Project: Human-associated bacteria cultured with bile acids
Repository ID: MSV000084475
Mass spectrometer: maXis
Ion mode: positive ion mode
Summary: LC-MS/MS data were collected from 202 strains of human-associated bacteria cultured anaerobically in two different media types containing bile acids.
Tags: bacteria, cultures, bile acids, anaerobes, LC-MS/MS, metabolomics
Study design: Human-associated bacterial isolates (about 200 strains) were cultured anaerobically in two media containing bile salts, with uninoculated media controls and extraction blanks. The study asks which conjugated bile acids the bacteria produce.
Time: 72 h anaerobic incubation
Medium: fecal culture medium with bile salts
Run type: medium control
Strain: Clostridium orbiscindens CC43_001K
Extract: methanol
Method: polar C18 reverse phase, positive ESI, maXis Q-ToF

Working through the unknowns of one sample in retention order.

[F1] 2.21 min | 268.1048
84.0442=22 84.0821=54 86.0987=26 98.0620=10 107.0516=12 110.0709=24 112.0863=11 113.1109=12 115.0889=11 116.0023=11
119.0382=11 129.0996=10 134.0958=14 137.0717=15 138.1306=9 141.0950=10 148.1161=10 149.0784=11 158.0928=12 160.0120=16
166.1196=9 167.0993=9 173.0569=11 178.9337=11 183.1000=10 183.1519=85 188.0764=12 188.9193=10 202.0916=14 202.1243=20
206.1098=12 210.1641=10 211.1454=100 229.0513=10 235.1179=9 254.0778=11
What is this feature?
Fragments with one fitting formula: 98.0620 C5H8NO+, 84.0821 C5H10N+.

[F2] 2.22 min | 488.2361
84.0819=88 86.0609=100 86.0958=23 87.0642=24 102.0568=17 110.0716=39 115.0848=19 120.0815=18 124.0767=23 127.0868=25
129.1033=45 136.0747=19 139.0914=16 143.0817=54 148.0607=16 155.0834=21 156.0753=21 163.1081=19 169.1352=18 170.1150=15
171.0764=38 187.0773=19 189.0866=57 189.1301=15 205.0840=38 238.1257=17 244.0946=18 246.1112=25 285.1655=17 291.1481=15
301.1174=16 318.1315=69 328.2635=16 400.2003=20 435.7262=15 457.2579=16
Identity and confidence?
Best ion formula, uncertain: C20H34N5O9+. This scan alone may not settle the call.
Candidates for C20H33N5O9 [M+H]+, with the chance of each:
  CC(C)CC(NC(=O)CN)C(=O)N1CC(O)CC1C(=O)NCC(=O)NC(CCC(=O)O)C(=O)O (28%)
  other (72%)

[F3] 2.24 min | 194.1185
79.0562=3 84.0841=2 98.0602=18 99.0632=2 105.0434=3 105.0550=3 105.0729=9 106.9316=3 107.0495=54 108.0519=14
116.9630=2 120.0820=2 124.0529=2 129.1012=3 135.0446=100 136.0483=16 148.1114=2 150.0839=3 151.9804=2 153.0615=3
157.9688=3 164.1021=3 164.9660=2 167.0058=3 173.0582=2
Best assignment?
Mass differences fit C3H9N to 135.0446. Ion formula C11H16NO2+; adduct and structure open. This scan alone may not settle the call.
Candidates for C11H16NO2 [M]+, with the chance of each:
  (4-carboxyphenyl)methyl-trimethylazanium, C[N+](C)(C)Cc1ccc(C(=O)O)cc1 (30%)
  other (70%)

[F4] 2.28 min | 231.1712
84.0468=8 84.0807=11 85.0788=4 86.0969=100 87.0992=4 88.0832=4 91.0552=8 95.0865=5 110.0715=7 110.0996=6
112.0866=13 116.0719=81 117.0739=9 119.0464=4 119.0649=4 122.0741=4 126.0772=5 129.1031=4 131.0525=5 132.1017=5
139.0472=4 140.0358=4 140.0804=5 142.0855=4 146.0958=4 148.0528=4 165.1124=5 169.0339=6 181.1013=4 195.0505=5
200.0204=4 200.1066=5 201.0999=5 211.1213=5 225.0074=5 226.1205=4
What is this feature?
C11H23N2O3+; most likely C11H22N2O3 as [M+H]+. No structure assigned. Class: Carboxylic acids and derivatives. This scan alone may not settle the call.

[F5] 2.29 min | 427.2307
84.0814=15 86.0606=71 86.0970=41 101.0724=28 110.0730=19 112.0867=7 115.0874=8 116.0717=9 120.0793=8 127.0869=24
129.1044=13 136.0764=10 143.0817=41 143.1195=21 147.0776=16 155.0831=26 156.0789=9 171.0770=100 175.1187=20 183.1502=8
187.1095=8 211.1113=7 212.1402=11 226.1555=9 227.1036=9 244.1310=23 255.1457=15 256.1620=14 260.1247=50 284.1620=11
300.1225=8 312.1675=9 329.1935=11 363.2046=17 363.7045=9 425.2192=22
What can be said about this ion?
Fragments with one fitting formula: 129.1044 C6H13N2O+, 116.0717 C5H10NO2+, 115.0874 C5H11N2O+, 101.0724 C4H9N2O+, 86.0970 C5H12N+, 86.0606 C4H8NO+, 84.0814 C5H10N+.

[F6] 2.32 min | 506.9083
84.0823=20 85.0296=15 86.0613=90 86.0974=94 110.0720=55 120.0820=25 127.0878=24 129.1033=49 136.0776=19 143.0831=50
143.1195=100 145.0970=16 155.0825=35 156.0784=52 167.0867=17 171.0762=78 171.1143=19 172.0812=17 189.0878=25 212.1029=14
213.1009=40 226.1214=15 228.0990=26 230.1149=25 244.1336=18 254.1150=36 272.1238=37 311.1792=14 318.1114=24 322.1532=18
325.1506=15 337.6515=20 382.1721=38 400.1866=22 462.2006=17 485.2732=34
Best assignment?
Fragments with one fitting formula: 145.0970 C6H13N2O2+, 120.0820 C8H10N+, 86.0974 C5H12N+, 86.0613 C4H8NO+, 85.0296 C4H5O2+, 84.0823 C5H10N+.

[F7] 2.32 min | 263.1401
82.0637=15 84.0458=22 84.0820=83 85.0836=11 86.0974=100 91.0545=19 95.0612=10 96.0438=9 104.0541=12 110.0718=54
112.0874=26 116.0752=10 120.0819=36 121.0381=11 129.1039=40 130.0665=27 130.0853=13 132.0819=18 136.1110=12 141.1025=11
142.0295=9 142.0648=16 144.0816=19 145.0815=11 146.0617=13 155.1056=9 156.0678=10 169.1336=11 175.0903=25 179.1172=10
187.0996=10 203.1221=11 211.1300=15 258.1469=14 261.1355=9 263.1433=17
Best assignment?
Fragments: 129.1039 C6H13N2O+, 86.0974 C5H12N+, 84.0820 C5H10N+. Best ion formula, uncertain: C14H19N2O3+.
Candidates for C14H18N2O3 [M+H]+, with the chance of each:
  methyl 2-(1-nitrosopiperidin-2-yl)-2-phenylacetate, COC(=O)C(c1ccccc1)C1CCCCN1N=O (21%)
  other (79%)

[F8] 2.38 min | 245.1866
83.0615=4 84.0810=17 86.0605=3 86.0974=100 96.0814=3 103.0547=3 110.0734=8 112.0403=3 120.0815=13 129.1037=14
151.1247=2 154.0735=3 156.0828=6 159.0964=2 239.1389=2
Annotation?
Fragments: 129.1037 C6H13N2O+, 86.0974 C5H12N+, 84.0810 C5H10N+. Likely H-Ile-Leu-OH, CCC(C)C(N)C(=O)NC(CC(C)C)C(=O)O or a close isomer (C12H24N2O3, [M+H]+). Class: Carboxylic acids and derivatives.
Candidates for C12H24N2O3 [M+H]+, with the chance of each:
  Leucylleucine, CC(C)CC(N)C(=O)NC(CC(C)C)C(=O)O (30%)
  H-Leu-Ile-OH, CCC(C)C(NC(=O)C(N)CC(C)C)C(=O)O (8%)
  H-Ile-Leu-OH, CCC(C)C(N)C(=O)NC(CC(C)C)C(=O)O (6%)
  Isoleucylisoleucine, CCC(C)C(N)C(=O)NC(C(=O)O)C(C)CC (4%)
  other (52%)

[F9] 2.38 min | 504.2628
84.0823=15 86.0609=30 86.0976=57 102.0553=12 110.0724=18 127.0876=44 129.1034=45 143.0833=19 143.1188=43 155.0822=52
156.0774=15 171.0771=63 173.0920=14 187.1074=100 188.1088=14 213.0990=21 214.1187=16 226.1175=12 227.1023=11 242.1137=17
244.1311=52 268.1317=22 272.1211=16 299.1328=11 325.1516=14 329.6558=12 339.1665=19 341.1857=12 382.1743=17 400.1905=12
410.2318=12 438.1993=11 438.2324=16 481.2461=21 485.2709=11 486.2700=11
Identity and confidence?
Fragments with one fitting formula: 102.0553 C4H8NO2+, 86.0976 C5H12N+, 86.0609 C4H8NO+, 84.0823 C5H10N+.

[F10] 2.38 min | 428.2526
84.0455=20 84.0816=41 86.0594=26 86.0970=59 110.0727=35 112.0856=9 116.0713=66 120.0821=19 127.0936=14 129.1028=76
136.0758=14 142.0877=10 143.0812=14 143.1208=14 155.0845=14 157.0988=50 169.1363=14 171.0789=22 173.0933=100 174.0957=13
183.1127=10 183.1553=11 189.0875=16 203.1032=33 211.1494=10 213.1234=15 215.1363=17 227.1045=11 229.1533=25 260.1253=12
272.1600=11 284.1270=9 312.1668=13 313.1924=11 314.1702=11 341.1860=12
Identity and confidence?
Peaks explained: 173.0933 C7H13N2O3+, 129.1028 C6H13N2O+, 116.0713 C5H10NO2+. C19H34N5O6+; most likely C19H33N5O6 as [M+H]+. No structure assigned.
Candidates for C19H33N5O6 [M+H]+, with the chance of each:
  CC(C)C(NC(=O)CN)C(=O)NC(C(=O)NCC(=O)N1CCCC1C(=O)O)C(C)C (in silico) (10%)
  other (90%)

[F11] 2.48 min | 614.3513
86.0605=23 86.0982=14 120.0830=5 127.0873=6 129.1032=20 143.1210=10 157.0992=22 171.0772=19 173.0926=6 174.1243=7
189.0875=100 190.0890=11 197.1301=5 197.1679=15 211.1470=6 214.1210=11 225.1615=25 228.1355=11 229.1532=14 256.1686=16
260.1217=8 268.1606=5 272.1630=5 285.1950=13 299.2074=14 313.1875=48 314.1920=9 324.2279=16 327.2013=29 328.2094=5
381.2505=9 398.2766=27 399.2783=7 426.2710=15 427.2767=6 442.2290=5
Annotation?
Assigned ions: 225.1615 C12H21N2O2+, 197.1679 C11H21N2O+, 171.0772 C7H11N2O3+, 157.0992 C7H13N2O2+, 129.1032 C6H13N2O+, 86.0605 C4H8NO+. C27H48N7O9+; most likely C27H47N7O9 as [M+H]+. No structure assigned.

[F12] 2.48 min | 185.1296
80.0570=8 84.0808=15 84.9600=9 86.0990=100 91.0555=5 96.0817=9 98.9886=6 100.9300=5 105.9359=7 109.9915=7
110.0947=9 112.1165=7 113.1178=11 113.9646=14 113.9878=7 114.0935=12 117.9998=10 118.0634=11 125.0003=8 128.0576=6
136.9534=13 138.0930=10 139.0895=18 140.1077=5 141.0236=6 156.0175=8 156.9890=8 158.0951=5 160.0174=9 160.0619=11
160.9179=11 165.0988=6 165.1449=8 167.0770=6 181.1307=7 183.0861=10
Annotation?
Ion formula C9H17N2O2+; adduct and structure open. This scan alone may not settle the call. Much of the strong signal is not assigned to this ion.

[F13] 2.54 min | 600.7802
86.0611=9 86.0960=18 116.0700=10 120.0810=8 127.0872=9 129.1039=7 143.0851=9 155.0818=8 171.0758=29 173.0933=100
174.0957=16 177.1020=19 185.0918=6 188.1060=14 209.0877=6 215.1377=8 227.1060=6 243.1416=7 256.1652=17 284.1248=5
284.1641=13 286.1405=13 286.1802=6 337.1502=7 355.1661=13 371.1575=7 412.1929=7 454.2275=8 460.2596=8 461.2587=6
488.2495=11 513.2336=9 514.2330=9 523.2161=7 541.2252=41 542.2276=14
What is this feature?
Fragments with one fitting formula: 116.0700 C5H10NO2+, 86.0960 C5H12N+, 86.0611 C4H8NO+.

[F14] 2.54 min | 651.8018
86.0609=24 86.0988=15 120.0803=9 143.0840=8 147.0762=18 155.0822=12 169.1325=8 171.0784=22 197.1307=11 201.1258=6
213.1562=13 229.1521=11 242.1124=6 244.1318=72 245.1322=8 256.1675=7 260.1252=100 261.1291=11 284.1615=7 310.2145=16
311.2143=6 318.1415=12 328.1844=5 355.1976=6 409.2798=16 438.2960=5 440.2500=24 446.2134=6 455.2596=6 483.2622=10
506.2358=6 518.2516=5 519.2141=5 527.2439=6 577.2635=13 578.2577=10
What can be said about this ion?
Fragments with one fitting formula: 147.0762 C5H11N2O3+, 86.0609 C4H8NO+.

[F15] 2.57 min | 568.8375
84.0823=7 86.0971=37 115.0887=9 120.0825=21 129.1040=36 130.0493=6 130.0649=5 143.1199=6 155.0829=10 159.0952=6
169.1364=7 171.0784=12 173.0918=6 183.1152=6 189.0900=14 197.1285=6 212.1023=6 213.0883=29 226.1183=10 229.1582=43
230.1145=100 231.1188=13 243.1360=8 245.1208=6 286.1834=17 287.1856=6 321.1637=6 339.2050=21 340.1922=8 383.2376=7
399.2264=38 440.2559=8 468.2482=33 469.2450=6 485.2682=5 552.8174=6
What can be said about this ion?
Fragments with one fitting formula: 143.1199 C7H15N2O+, 115.0887 C5H11N2O+, 86.0971 C5H12N+, 84.0823 C5H10N+.

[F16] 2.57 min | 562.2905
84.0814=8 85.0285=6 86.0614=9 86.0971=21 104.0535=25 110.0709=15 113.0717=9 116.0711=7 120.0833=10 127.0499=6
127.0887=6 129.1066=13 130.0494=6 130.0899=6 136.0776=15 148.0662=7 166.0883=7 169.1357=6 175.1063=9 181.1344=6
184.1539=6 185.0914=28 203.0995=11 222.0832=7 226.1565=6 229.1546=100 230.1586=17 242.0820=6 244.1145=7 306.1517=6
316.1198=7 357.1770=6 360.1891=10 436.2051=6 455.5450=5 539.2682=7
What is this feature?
C24H44N5O8S+; most likely C24H43N5O8S as [M+H]+. No structure assigned. This scan alone may not settle the call.
